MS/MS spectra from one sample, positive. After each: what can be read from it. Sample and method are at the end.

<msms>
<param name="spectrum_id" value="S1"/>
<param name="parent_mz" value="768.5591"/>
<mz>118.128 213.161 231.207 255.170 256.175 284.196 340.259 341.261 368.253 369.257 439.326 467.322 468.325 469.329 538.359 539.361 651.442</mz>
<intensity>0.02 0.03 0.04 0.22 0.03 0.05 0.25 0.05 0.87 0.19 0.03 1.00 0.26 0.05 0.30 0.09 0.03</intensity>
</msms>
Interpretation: Tentatively CCCCCCCC(=O)NCC(=O)NC(C)C(=O)NC(CC(C)C)C(=O)NC(C)(CC)C(=O)NC(C)C(=O)NC(C(=O)NC(CO)CC(C)C)C(C)CC or a related isomer (C39H73N7O8, [M+H]+). (p = 0.52). RT 378 s.
Structure candidates for C39H73N7O8 [M+H]+, most likely first: CCCCCCCC(=O)NCC(=O)NC(C)C(=O)NC(CC(C)C)C(=O)NC(C)(CC)C(=O)NC(C)C(=O)NC(C(=O)NC(CO)CC(C)C)C(C)CC (0.35) | CCCCCCCC(=O)NCC(=O)NC(C)C(=O)NC(CC(C)C)C(=O)NC(C)(CC)C(=O)NC(C)C(=O)NC(CC(C)C)C(=O)NC(CO)CC(C)C (0.05) | not listed (0.60)
Annotated peaks: 368.253 = C14H34N5O6+ | 231.207 = C12H27N2O2+

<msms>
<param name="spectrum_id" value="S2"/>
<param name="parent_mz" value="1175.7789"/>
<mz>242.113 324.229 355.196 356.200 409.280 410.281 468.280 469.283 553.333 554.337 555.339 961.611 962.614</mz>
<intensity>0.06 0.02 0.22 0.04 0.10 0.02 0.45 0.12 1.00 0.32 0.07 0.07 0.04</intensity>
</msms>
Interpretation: Best ion formula, uncertain: C58H103N12O13+. Much of the strong signal is not assigned to this ion. RT 357 s.

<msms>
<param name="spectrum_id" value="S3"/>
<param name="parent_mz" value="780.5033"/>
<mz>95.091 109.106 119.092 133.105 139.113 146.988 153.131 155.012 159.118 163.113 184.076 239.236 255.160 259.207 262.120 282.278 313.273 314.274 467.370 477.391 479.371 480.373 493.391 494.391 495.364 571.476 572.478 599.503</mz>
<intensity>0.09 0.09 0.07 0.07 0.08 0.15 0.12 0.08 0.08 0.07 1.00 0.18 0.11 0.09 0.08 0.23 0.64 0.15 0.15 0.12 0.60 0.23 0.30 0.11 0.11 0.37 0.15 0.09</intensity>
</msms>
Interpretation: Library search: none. Formula: undetermined. Low-mass fragments fit 159.118 C12H15+, 139.113 C9H15O+. RT 448 s.

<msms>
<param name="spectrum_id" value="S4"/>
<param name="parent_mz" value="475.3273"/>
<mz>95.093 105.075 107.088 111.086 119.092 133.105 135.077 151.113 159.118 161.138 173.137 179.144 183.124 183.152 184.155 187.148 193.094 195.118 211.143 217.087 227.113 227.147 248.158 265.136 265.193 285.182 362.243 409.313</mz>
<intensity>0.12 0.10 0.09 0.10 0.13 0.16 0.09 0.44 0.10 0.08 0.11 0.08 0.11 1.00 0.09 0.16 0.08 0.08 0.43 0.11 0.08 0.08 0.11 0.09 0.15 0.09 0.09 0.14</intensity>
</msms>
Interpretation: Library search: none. Formula: undetermined. Low-mass fragments fit 159.118 C12H15+. RT 320 s.

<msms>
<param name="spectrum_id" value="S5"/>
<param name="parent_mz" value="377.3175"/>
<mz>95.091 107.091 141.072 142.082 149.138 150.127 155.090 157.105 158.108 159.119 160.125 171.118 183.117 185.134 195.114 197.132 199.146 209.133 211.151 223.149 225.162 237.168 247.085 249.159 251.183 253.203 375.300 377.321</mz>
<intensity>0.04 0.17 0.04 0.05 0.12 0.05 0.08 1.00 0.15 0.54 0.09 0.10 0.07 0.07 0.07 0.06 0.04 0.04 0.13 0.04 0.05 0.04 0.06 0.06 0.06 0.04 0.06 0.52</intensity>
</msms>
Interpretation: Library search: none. Formula: undetermined. Low-mass fragments fit 171.118 C13H15+, 159.119 C12H15+. RT 452 s.

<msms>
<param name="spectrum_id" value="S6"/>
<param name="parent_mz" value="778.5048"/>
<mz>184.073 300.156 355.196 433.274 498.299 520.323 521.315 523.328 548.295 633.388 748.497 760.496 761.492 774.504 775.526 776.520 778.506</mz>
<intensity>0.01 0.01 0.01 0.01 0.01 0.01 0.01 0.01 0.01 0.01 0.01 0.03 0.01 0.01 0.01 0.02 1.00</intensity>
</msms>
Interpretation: C37H69N7NaO9+; most likely C37H69N7O9 as [M+Na]+. No structure assigned. This ion alone may not settle the call. (p = 0.76). RT 345 s.
Annotated peaks: 778.506 = C37H69N7NaO9+ precursor | 760.496 = C37H67N7NaO8+ (H2O lost) | 748.497 = C36H67N7NaO8+ (CH2O lost) | 548.295 = C26H43N3NaO8+

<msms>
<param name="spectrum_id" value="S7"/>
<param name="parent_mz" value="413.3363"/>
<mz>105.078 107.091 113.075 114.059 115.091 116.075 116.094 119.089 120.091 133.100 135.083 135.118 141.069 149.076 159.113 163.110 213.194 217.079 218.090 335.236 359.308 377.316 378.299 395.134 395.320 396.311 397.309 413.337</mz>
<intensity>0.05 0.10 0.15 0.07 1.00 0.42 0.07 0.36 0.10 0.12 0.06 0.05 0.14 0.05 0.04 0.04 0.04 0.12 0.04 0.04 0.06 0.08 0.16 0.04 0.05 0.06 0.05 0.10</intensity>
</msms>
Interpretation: C23H45N2O4+; most likely C23H44N2O4 as [M+H]+. No structure assigned. Much of the strong signal is not assigned to this ion. RT 329 s.

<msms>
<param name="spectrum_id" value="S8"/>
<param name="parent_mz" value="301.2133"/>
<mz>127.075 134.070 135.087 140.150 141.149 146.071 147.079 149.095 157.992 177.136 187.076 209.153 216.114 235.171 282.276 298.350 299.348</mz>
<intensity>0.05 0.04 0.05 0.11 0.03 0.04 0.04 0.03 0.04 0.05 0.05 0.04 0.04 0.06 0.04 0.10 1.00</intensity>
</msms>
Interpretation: Composition C18H30NaO2+; not identified further. This ion alone may not settle the call. Much of the strong signal is not assigned to this ion. RT 434 s.

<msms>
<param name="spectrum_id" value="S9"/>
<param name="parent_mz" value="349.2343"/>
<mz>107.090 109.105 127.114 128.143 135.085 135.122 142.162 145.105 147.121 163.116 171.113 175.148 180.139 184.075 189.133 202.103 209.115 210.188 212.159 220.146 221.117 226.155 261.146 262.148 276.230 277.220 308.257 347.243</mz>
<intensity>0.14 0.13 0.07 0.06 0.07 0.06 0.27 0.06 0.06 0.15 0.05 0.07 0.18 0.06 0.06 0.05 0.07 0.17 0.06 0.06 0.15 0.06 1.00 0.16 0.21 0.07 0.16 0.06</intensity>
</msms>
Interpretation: C19H34NaO4+; most likely C19H34O4 as [M+Na]+. No structure assigned. A better scan would help confirm this. (p = 0.75). RT 418 s.
Annotated peaks: 277.220 = C18H29O2+ (CH5NaO2 lost) | 261.146 = C14H22NaO3+ (C5H12O lost) | 221.117 = C11H18NaO3+ | 209.115 = C10H18NaO3+ | 175.148 = C13H19+

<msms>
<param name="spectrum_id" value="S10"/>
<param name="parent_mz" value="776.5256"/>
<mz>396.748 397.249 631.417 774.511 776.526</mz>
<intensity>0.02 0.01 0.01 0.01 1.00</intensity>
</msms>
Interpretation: Best ion formula, uncertain: C38H71N7NaO8+. This ion alone may not settle the call. RT 359 s.

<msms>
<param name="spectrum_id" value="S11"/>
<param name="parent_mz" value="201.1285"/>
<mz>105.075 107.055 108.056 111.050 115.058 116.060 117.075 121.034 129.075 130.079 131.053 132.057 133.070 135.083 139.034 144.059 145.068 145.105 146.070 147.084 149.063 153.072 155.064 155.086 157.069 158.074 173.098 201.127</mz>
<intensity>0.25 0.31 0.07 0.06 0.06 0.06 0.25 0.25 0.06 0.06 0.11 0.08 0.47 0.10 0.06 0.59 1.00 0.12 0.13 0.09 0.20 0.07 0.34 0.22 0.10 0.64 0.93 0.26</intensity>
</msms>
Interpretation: Best ion formula, uncertain: C14H17O+. Possibly formed in the source. Much of the strong signal is not assigned to this ion. RT 322 s.

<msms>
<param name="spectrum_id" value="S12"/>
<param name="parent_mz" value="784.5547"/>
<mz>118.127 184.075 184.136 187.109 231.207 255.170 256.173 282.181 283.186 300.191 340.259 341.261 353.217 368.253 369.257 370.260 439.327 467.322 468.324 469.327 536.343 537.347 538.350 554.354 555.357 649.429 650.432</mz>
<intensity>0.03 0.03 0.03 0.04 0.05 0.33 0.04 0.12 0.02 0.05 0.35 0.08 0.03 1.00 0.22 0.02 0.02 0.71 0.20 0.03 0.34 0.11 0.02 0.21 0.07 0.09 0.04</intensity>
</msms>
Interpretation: Tentatively CCCCCCCC(=O)NCC(=O)NC(C)C(=O)NC(CC(C)C)C(=O)NC(C)(CC)C(=O)NC(CO)C(=O)NC(C(=O)NC(CO)CC(C)C)C(C)CC or a related isomer (C39H73N7O9, [M+H]+). Class: Polypeptides. (p = 0.52). RT 366 s.
Structure candidates for C39H73N7O9 [M+H]+, most likely first: CCCCCCCC(=O)NCC(=O)NC(C)C(=O)NC(CC(C)C)C(=O)NC(C)(CC)C(=O)NC(CO)C(=O)NC(C(=O)NC(CO)CC(C)C)C(C)CC (0.26) | not listed (0.74)
Annotated peaks: 368.253 = C14H34N5O6+ | 340.259 = C13H34N5O5+ | 300.191 = C9H26N5O6+ | 231.207 = C12H27N2O2+

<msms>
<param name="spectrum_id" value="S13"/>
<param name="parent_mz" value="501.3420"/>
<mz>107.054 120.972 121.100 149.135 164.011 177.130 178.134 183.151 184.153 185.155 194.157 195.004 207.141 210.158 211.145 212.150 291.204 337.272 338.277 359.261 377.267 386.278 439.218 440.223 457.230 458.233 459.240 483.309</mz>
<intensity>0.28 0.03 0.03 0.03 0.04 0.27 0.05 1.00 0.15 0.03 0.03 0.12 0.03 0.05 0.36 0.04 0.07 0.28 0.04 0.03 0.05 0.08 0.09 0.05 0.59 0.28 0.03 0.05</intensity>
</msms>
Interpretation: C28H45N4O4+; most likely C28H44N4O4 as [M+H]+. No structure assigned. A better scan would help confirm this. (p = 0.81). RT 347 s.
Annotated peaks: 337.272 = C19H35N3O2+• | 291.204 = C12H27N4O4+ | 211.145 = C11H19N2O2+ | 183.151 = C10H19N2O+ | 177.130 = C12H17O+

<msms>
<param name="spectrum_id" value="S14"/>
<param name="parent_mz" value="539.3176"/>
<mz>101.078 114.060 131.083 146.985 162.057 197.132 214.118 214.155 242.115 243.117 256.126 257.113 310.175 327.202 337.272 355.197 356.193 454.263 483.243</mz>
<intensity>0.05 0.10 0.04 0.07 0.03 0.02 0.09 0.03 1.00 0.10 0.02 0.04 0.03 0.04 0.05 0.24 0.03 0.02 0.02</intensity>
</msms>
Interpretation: Best ion formula, uncertain: C25H43N6O7+. (p = 0.51). RT 346 s.
Annotated peaks: 355.197 = C11H27N6O7+ | 327.202 = C10H27N6O6+ | 242.115 = C10H16N3O4+ | 131.083 = C5H11N2O2+

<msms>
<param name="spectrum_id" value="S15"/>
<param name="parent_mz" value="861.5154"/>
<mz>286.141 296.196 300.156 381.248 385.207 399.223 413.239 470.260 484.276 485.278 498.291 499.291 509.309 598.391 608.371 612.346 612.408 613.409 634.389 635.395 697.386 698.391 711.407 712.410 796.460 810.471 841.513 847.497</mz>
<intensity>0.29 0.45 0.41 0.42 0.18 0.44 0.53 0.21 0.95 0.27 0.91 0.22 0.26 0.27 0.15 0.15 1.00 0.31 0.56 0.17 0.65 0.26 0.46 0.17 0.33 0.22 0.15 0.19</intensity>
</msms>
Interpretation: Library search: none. Formula: undetermined. Neutral losses: HF to 841.513. RT 339 s.

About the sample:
Sample origin: Trachymyrmex septentrionalis fungus garden with Trichoderma
Acquired on: impact
Study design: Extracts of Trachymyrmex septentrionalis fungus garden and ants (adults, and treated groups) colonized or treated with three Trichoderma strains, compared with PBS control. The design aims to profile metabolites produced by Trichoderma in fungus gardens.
Run details: material: fungus garden; treatment: Trichoderma sp. JKS1921; extract: dichloromethane-methanol 2:1
Data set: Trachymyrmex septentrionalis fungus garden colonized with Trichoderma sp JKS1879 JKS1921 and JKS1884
Tags: Fungus garden, Trichoderma
